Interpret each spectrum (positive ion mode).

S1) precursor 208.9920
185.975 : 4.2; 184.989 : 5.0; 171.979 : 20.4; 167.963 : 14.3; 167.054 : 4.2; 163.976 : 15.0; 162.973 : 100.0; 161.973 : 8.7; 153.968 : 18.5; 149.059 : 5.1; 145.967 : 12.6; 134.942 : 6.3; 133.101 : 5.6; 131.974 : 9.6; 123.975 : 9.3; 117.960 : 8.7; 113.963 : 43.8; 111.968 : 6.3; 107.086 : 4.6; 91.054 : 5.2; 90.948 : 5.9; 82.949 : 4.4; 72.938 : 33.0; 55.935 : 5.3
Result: Likely inorganic or metal-containing ion.

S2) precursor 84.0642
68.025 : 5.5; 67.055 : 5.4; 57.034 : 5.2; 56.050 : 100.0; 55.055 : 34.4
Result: Unknown.

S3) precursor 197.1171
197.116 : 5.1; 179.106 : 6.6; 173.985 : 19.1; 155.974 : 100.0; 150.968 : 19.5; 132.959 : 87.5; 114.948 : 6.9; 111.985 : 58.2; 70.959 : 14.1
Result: Ion formula C11H17O3+; adduct and structure open. Much of the strong signal is not assigned to this ion.

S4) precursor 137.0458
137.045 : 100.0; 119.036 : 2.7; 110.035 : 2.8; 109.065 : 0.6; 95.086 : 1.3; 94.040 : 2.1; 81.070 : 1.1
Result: Tentatively Hypoxanthine, Oc1ncnc2nc[nH]c12 (C5H4N4O, [M+H]+). Likely class: Imidazopyrimidines.
Possible structures for C5H4N4O [M+H]+ (probability): Hypoxanthine, Oc1ncnc2nc[nH]c12: 68% | Allopurinol, Oc1ncnc2n[nH]cc12: 7% | something else: 25%
Annotated peaks: 137.045 C5H5N4O+ precursor | 119.036 C5H3N4+ (loss of H2O) | 110.035 C4H4N3O+ (loss of HCN) | 94.040 C4H4N3+ (loss of HNCO)

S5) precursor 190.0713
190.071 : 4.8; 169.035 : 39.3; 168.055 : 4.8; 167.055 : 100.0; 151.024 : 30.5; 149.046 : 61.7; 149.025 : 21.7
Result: Likely siloxane background ion.

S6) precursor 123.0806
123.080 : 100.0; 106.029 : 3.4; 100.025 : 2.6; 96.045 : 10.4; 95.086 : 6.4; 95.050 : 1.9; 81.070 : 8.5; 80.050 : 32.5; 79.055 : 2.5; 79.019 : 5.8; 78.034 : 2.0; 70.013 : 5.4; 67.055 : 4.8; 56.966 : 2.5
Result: C8H11O+; most likely C8H10O as [M+H]+. No structure assigned.

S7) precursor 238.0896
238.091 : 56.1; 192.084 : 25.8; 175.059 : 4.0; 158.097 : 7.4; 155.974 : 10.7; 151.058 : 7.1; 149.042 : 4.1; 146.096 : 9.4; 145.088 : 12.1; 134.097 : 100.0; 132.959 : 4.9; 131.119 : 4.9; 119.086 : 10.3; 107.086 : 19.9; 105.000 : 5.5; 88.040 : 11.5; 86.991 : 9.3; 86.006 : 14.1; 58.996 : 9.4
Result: [M+H]+ of C12H15NO2S; a weak lead is 2-(3,4-dimethylphenyl)-1,3-thiazolidine-4-carboxylic acid, Cc1ccc(C2NC(C(=O)O)CS2)cc1C or something close to it.
Possible structures for C12H15NO2S [M+H]+ (probability): 2-(3,5-dimethylphenyl)-1,3-thiazolidine-4-carboxylic acid, Cc1cc(C)cc(C2NC(C(=O)O)CS2)c1: 30% | 2-(3,4-dimethylphenyl)-1,3-thiazolidine-4-carboxylic acid, Cc1ccc(C2NC(C(=O)O)CS2)cc1C: 27% | 2-(2,5-dimethylphenyl)-1,3-thiazolidine-4-carboxylic acid, Cc1ccc(C)c(C2NC(C(=O)O)CS2)c1: 3% | something else: 40%
Annotated peaks: 238.091 C12H16NO2S+ precursor | 192.084 C11H14NS+ (loss of CH2O2) | 175.059 C11H11S+ (loss of CH5NO2) | 158.097 C11H12N+ (loss of CH4O2S) | 151.058 C9H11S+ (loss of C3H5NO2) | 149.042 C9H9S+ (loss of C3H7NO2) | 145.088 C10H11N+• | 134.097 C9H12N+ (loss of C3H4O2S) | 119.086 C9H11+ (loss of C3H5NO2S) | 107.086 C8H11+ (loss of C4H5NO2S) | 105.000 C3H5O2S+ (loss of C9H11N) | 88.040 C3H6NO2+ (loss of C9H10S) | 86.991 C3H3OS+ (loss of C9H13NO) | 86.006 C3H4NS+ (loss of C9H12O2) | 58.996 C2H3S+ (loss of C10H13NO2)

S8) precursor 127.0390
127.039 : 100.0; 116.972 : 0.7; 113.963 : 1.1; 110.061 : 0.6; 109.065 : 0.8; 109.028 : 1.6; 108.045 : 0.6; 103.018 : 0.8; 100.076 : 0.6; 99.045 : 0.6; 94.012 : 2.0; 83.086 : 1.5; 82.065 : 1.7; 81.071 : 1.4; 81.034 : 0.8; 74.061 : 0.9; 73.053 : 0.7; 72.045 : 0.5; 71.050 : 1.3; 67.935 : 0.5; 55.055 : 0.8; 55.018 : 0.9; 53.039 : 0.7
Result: Ion formula C6H7O3+; adduct and structure open.

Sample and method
Source given for the study: Rattus norvegicus
Acquired on: Thermo Q Exactive HF-X Orbitrap
Method: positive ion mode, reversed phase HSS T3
Sample metadata: chromatography: Reversed phase; ACQUITY UPLC HSS T3 (100 x 2.1mm,1.8um); material: Rat H9C2 cell line
Title: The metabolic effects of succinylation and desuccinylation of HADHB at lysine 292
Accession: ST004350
